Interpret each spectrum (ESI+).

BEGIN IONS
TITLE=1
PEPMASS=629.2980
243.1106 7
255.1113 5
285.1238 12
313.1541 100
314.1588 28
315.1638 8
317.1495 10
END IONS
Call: Tentative composition C35H41N4O7+. Class: Tetrapyrroles and derivatives. Estimated probability 0.69. Eluted at 366 s.
Assigned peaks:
- 317.1495 C17H21N2O4+
- 313.1541 C18H21N2O3+
- 285.1238 C19H15N3+•
- 255.1113 C15H15N2O2+
- 243.1106 C14H15N2O2+

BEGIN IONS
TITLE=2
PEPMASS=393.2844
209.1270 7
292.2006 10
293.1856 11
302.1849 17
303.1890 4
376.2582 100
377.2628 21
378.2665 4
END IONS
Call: Tentatively CC(C)(C)C(=O)Nc1cc(NC(=O)C(C)(C)C)cc(NC(=O)C(C)(C)C)c1 (C21H33N3O3, [M+NH4]+). Estimated probability 0.67. Eluted at 329 s.
Assigned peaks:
- 376.2582 C21H34N3O3+ loss of NH3
- 302.1849 C19H26O3+•
- 293.1856 C16H25N2O3+
- 292.2006 C16H26N3O2+
- 209.1270 C11H17N2O2+
Ranked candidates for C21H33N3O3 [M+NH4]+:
- CC(C)(C)C(=O)Nc1cc(NC(=O)C(C)(C)C)cc(NC(=O)C(C)(C)C)c1 0.67
- N-[3,5-bis(2-methylbutanoylamino)phenyl]-2-methylbutanamide, CCC(C)C(=O)Nc1cc(NC(=O)C(C)CC)cc(NC(=O)C(C)CC)c1 0.05
- not listed 0.28

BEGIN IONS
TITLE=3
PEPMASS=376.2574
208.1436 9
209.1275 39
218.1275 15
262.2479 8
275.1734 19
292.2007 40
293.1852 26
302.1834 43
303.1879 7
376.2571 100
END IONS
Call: [M+H]+ of C21H33N3O3, probably CC(C)(C)C(=O)Nc1cc(NC(=O)C(C)(C)C)cc(NC(=O)C(C)(C)C)c1. Estimated probability 0.71. Eluted at 328 s.
Assigned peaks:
- 376.2571 precursor
- 302.1834 C17H24N3O2+ loss of C4H10O
- 293.1852 C16H25N2O3+ loss of C5H9N
- 292.2007 C16H26N3O2+ (*Nc1cc(NC(=O)C(C)(C)C)cc(NC(=O)C(C)(C)C)c1)
- 275.1734 C16H23N2O2+ (*c1cc(NC(=O)C(C)(C)C)cc(NC(=O)C(C)(C)C)c1)
- 218.1275 C12H16N3O+
- 209.1275 C11H17N2O2+
- 208.1436 C11H18N3O+
Ranked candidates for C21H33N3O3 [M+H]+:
- CC(C)(C)C(=O)Nc1cc(NC(=O)C(C)(C)C)cc(NC(=O)C(C)(C)C)c1 0.71
- not listed 0.29

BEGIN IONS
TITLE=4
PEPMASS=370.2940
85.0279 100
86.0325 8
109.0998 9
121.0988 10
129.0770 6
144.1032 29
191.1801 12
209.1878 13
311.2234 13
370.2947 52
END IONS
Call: Tentatively the lipid CAR 14:1 (C21H40NO4, [M]+). This scan alone may not settle the call. Estimated probability 0.54. Eluted at 349 s.
Assigned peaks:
- 370.2947 precursor
- 209.1878 C14H25O+
- 109.0998 C8H13+
- 85.0279 C4H5O2+

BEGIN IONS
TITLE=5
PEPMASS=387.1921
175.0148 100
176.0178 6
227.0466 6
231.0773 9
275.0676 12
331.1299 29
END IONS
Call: Tentative composition C19H32O6P+. Estimated probability 0.66. Eluted at 338 s.
Assigned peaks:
- 331.1299 C15H24O6P+ loss of C4H8
- 275.0676 C11H16O6P+
- 231.0773 C10H16O4P+
- 227.0466 C10H12O4P+
- 175.0148 C6H8O4P+
Ranked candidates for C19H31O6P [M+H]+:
- CC(C)(C)c1ccc(OP2(=O)OCC(CO)(CO)CO2)c(C(C)(C)C)c1 (in silico) 0.18
- not listed 0.82

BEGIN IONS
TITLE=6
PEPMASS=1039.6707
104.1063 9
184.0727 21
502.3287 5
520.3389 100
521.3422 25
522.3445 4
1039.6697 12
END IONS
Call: Tentative composition C52H101N2O14P2+. Much of the strong signal is not assigned to this ion. Eluted at 380 s.

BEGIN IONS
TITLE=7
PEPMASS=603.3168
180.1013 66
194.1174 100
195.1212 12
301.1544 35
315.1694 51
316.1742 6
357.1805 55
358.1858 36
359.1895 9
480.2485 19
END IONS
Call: Ion C34H43N4O6+, likely [M+H]+ of C34H42N4O6; structure open. Estimated probability 0.88. Eluted at 335 s.
Assigned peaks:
- 358.1858 C20H26N2O4+•
- 357.1805 C20H25N2O4+
- 315.1694 C18H23N2O3+
- 301.1544 C17H21N2O3+
- 194.1174 C11H16NO2+
- 180.1013 C10H14NO2+
Ranked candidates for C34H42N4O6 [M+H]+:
- C=CC1=C(C)C(Cc2[nH]c(Cc3[nH]c(CC4NC(=O)C(C)=C4C=C)c(C)c3CCC(=O)O)c(CCC(=O)OC)c2C)NC1=O (in silico) 0.06
- C=CC1=C(C)C(Cc2[nH]c(Cc3[nH]c(CC4NC(=O)C(C)=C4C=C)c(C)c3CCC(=O)OC)c(CCC(=O)O)c2C)NC1=O (in silico) 0.05
- C=CC1=C(C)C(Cc2[nH]c(Cc3[nH]c(CC4NC(=O)C(C=C)=C4C)c(C)c3CCC(=O)OC)c(CCC(=O)O)c2C)NC1=O (in silico) 0.03
- not listed 0.86

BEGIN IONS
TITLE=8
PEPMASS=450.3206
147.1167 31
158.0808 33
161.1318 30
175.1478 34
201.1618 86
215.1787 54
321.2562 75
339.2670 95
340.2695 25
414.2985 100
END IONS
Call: [M+H]+ of C26H43NO5, probably Glycoursodeoxycholic acid, CC(CCC(=O)NCC(=O)O)C1CCC2C3C(O)CC4CC(O)CCC4(C)C3CCC12C. Class: Steroids and steroid derivatives. Estimated probability 0.84. Eluted at 319 s.
Assigned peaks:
- 414.2985 C26H40NO3+ loss of 2 H2O
- 339.2670 C24H35O+
- 321.2562 C24H33+
- 215.1787 C16H23+
- 201.1618 C15H21+
- 175.1478 C13H19+
- 161.1318 C12H17+
- 158.0808 C7H12NO3+ (*C(C)CCC(=O)NCC(=O)O)
- 147.1167 C11H15+
Ranked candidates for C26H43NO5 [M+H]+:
- Glycoursodeoxycholic acid, CC(CCC(=O)NCC(=O)O)C1CCC2C3C(O)CC4CC(O)CCC4(C)C3CCC12C 0.84
- glycodeoxycholic acid, CC(CCC(=O)NCC(=O)O)C1CCC2C3CCC4CC(O)CCC4(C)C3CC(O)C12C 0.03
- not listed 0.13

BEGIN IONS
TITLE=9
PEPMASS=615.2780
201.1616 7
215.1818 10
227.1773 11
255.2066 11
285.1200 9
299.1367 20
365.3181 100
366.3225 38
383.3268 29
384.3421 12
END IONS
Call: Tentative composition C34H39N4O7+. This scan alone may not settle the call. Much of the strong signal is not assigned to this ion. Eluted at 329 s.

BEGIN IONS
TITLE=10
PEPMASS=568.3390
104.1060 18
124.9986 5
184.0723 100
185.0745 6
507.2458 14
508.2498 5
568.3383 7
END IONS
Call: Likely the lipid LPC 22:6 (C30H50NO7P, [M+H]+). Estimated probability 0.83. Eluted at 381 s.
Assigned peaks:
- 568.3383 precursor
- 184.0723 C5H15NO4P+
- 124.9986 C2H6O4P+
- 104.1060 C5H14NO+

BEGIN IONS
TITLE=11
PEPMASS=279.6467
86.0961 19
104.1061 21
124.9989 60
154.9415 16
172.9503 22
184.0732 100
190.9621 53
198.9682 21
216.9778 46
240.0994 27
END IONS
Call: No confident match or formula. Eluted at 374 s.

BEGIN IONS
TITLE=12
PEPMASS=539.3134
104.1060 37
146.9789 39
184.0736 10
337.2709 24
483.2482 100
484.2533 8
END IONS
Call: Mass differences fit C4H8 to 483.2482. Fragments with one fitting formula: 104.1060 C5H14NO+. Possible markers: 104.1060 (choline). Eluted at 382 s.

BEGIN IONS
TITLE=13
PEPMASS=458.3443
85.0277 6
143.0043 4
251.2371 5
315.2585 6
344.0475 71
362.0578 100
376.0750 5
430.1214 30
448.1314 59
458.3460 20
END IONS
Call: Tentative composition C25H48NO6+. This scan alone may not settle the call. Much of the strong signal is not assigned to this ion. Eluted at 340 s.

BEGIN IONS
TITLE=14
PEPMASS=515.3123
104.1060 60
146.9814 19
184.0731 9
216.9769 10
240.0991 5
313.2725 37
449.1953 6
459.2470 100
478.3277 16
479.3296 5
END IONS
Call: Mass differences fit C4H8 to 459.2470. Fragments with one fitting formula: 104.1060 C5H14NO+. Possible markers: 104.1060 (choline). Eluted at 394 s.

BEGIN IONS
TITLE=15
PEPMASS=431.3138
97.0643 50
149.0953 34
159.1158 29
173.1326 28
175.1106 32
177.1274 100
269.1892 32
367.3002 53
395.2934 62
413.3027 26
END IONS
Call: [M+H]+ of C27H42O4, probably CC(CCCC(C)C1CCC2C3C(O)CC4=CC(=O)CCC4(C)C3CCC12C)C(=O)O. Estimated probability 0.82. Eluted at 385 s.
Assigned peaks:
- 413.3027 C27H41O3+ loss of H2O
- 395.2934 C27H39O2+ loss of 2 H2O
- 269.1892 C19H25O+
- 177.1274 C12H17O+
- 175.1106 C12H15O+
- 159.1158 C12H15+
- 149.0953 C10H13O+
- 97.0643 C6H9O+
Ranked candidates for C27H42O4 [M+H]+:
- CC(CCCC(C)C1CCC2C3C(O)CC4=CC(=O)CCC4(C)C3CCC12C)C(=O)O 0.82
- CC(CCCC(C)C1CCC2C3CCC4=CC(=O)C(O)CC4(C)C3CCC12C)C(=O)O 0.07
- not listed 0.11

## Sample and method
Source: Homo sapiens
Instrument: maXis
Material: plasma
Dataset: S aureus infection biomarkers
